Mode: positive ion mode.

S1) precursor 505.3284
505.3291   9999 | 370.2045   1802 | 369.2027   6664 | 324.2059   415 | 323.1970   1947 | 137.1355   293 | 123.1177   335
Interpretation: Tentative composition C31H46NaO4+. Another ion of the same compound would help confirm this. RT = 610 s

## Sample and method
Source given for the study: food metagenome
Acquired on: maXis
Extract: ethanol-water (19:1)
Food source: plant
Material: dried rosemary
Method: C18 reverse phase UHPLC, maXis Impact HD, ESI positive, LC-MS/MS
Data set: GFOP - Food - Italy - Italy plate1
